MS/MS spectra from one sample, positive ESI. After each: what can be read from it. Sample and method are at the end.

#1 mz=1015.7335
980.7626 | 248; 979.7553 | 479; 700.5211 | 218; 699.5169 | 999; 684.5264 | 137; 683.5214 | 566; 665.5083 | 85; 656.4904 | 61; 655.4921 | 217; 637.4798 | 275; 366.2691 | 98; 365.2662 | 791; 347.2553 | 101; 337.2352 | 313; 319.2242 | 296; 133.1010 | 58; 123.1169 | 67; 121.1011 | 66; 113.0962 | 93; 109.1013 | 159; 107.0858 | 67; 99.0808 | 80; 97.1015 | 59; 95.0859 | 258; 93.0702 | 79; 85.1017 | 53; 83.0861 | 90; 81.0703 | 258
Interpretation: By mass alone: 133.1010 C10H13+, 113.0962 C7H13O+, 109.1013 C8H13+, 107.0858 C8H11+, 99.0808 C6H11O+, 97.1015 C7H13+, 95.0859 C7H11+, 93.0702 C7H9+, 85.1017 C6H13+, 83.0861 C6H11+, 81.0703 C6H9+. RT 652 s.

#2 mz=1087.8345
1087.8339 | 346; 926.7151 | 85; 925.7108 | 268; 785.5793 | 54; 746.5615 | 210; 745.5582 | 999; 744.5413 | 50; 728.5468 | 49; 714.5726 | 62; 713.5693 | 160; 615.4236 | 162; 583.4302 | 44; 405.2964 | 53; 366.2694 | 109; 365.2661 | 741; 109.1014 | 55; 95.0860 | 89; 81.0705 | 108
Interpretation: By mass alone: 109.1014 C8H13+, 95.0860 C7H11+, 81.0705 C6H9+. RT 655 s.

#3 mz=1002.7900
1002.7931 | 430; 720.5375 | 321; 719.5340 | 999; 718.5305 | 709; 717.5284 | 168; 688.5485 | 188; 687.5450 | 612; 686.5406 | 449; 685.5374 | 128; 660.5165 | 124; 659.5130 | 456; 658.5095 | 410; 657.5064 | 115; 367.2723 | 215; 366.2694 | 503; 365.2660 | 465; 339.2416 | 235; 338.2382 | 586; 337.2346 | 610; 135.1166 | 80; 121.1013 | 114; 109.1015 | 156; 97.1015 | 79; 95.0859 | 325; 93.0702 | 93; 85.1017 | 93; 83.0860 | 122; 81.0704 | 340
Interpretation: By mass alone: 109.1015 C8H13+, 97.1015 C7H13+, 95.0859 C7H11+, 93.0702 C7H9+, 85.1017 C6H13+, 83.0860 C6H11+, 81.0704 C6H9+. RT 656 s.

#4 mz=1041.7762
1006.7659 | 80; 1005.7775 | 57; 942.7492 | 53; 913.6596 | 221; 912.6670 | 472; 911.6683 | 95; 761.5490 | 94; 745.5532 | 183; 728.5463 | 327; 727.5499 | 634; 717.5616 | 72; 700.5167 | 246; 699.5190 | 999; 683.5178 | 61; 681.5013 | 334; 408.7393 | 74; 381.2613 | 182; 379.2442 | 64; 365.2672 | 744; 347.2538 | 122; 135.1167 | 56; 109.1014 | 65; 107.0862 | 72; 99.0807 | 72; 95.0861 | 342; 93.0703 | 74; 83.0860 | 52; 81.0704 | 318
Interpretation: By mass alone: 109.1014 C8H13+, 107.0862 C8H11+, 99.0807 C6H11O+, 95.0861 C7H11+, 93.0703 C7H9+, 83.0860 C6H11+, 81.0704 C6H9+. RT 647 s.

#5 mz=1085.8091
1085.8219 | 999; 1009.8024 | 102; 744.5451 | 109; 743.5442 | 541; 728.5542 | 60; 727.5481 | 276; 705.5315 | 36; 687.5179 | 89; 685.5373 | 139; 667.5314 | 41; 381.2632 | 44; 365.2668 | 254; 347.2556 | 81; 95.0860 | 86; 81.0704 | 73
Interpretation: By mass alone: 95.0860 C7H11+, 81.0704 C6H9+. RT 651 s.

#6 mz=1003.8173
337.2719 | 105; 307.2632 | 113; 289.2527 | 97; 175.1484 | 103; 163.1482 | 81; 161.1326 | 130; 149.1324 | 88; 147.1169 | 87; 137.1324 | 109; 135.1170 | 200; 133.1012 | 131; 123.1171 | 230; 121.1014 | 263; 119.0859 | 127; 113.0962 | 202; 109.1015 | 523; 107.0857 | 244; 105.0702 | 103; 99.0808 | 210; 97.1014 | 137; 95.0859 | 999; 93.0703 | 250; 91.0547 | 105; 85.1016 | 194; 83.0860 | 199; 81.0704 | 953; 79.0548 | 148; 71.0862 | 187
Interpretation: By mass alone: 163.1482 C12H19+, 161.1326 C12H17+, 149.1324 C11H17+, 147.1169 C11H15+, 137.1324 C10H17+, 133.1012 C10H13+, 119.0859 C9H11+, 113.0962 C7H13O+, 109.1015 C8H13+, 107.0857 C8H11+, 105.0702 C8H9+, 99.0808 C6H11O+, 97.1014 C7H13+, 95.0859 C7H11+, 93.0703 C7H9+, 91.0547 C7H7+, 85.1016 C6H13+, 83.0860 C6H11+, 81.0704 C6H9+, 79.0548 C6H7+, 71.0862 C5H11+. RT 650 s.

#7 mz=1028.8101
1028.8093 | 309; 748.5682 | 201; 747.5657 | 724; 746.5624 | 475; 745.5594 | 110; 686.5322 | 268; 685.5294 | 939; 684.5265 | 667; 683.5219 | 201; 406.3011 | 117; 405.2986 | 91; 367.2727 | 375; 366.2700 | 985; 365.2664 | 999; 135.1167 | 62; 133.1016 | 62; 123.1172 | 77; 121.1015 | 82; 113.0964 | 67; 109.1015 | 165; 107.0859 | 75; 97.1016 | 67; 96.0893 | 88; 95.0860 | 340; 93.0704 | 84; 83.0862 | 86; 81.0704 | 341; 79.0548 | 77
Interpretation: By mass alone: 133.1016 C10H13+, 113.0964 C7H13O+, 109.1015 C8H13+, 107.0859 C8H11+, 97.1016 C7H13+, 95.0860 C7H11+, 93.0704 C7H9+, 83.0862 C6H11+, 81.0704 C6H9+, 79.0548 C6H7+. RT 646 s.

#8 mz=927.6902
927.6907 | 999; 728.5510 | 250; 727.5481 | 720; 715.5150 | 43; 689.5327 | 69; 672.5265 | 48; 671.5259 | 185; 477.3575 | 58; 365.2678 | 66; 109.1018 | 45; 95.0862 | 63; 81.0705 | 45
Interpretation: By mass alone: 109.1018 C8H13+, 95.0862 C7H11+, 81.0705 C6H9+. RT 651 s.

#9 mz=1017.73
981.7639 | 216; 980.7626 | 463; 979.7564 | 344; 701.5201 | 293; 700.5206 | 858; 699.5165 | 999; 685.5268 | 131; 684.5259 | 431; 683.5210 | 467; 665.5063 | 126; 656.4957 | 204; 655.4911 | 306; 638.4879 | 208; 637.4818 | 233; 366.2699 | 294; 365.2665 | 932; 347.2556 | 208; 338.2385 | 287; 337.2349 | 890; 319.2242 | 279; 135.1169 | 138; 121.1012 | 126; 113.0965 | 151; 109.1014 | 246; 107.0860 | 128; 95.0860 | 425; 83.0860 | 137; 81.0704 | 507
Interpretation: By mass alone: 113.0965 C7H13O+, 109.1014 C8H13+, 107.0860 C8H11+, 95.0860 C7H11+, 83.0860 C6H11+, 81.0704 C6H9+. RT 654 s.

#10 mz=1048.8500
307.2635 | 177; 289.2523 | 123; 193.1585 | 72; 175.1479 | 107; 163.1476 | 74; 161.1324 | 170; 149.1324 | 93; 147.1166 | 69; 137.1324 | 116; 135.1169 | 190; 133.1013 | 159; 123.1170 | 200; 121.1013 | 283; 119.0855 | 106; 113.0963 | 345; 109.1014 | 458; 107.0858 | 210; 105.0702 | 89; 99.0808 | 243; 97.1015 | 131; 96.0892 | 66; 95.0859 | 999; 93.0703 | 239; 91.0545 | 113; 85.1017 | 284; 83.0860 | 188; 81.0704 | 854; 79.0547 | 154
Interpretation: By mass alone: 161.1324 C12H17+, 149.1324 C11H17+, 147.1166 C11H15+, 137.1324 C10H17+, 133.1013 C10H13+, 119.0855 C9H11+, 113.0963 C7H13O+, 109.1014 C8H13+, 107.0858 C8H11+, 105.0702 C8H9+, 99.0808 C6H11O+, 97.1015 C7H13+, 95.0859 C7H11+, 93.0703 C7H9+, 91.0545 C7H7+, 85.1017 C6H13+, 83.0860 C6H11+, 81.0704 C6H9+, 79.0547 C6H7+. RT 650 s.

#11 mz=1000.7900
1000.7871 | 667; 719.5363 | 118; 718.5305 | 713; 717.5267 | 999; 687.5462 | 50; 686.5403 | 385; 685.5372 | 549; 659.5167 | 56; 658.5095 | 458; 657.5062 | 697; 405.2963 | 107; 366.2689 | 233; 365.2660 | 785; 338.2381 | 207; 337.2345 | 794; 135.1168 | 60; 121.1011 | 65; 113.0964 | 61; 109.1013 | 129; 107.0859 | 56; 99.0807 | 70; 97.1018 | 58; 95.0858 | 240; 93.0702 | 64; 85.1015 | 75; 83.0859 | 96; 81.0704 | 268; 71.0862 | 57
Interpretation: By mass alone: 113.0964 C7H13O+, 109.1013 C8H13+, 107.0859 C8H11+, 99.0807 C6H11O+, 97.1018 C7H13+, 95.0858 C7H11+, 93.0702 C7H9+, 85.1015 C6H13+, 83.0859 C6H11+, 81.0704 C6H9+, 71.0862 C5H11+. RT 653 s.

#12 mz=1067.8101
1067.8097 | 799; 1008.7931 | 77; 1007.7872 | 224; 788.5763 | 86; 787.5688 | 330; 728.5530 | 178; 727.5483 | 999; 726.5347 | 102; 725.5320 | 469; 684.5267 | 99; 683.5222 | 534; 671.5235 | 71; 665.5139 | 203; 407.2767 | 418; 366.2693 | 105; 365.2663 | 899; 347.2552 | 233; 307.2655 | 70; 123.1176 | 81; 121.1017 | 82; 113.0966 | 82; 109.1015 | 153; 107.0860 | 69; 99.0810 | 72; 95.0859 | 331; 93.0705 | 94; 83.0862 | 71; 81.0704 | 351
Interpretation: By mass alone: 113.0966 C7H13O+, 109.1015 C8H13+, 107.0860 C8H11+, 99.0810 C6H11O+, 95.0859 C7H11+, 93.0705 C7H9+, 83.0862 C6H11+, 81.0704 C6H9+. RT 647 s.

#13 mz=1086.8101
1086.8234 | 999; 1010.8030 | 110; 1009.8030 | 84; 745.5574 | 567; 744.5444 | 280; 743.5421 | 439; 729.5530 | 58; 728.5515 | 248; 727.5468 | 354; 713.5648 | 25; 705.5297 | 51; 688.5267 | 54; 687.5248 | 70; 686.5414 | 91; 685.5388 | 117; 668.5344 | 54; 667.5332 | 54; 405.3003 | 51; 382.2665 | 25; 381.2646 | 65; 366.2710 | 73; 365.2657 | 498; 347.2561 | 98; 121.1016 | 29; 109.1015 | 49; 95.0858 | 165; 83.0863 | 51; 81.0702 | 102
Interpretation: By mass alone: 109.1015 C8H13+, 95.0858 C7H11+, 81.0702 C6H9+. RT 650 s.

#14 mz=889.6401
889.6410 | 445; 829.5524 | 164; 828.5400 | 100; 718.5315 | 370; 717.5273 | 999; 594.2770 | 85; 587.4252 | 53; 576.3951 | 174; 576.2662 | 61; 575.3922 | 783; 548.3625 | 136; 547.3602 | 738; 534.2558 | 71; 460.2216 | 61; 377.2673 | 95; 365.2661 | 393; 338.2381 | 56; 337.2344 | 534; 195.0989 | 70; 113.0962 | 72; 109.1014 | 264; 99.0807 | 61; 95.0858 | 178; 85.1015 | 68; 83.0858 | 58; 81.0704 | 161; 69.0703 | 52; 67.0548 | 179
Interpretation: By mass alone: 113.0962 C7H13O+, 109.1014 C8H13+, 99.0807 C6H11O+, 95.0858 C7H11+, 85.1015 C6H13+, 83.0858 C6H11+, 81.0704 C6H9+, 69.0703 C5H9+, 67.0548 C5H7+. RT 657 s.

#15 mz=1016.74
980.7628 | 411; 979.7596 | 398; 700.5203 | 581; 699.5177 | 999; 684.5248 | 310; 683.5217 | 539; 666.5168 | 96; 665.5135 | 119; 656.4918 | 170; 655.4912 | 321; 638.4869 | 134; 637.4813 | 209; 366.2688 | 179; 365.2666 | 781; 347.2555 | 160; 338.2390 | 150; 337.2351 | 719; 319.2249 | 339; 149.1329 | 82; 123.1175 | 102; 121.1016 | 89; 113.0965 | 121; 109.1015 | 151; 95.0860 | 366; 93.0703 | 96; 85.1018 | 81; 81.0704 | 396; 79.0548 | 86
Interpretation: By mass alone: 149.1329 C11H17+, 113.0965 C7H13O+, 109.1015 C8H13+, 95.0860 C7H11+, 93.0703 C7H9+, 85.1018 C6H13+, 81.0704 C6H9+, 79.0548 C6H7+. RT 654 s.

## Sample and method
Sample origin: Euphorbiaceae
MS platform: Q-Exactive Plus
Preparation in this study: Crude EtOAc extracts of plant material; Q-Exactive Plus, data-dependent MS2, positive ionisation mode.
Sample: extract: ethyl acetate; method: Q-Exactive Plus, ddMS2, positive mode; material: plant crude extract; setting: New Caledonia
Dataset: New Caledonian Euphorbiaceae part1
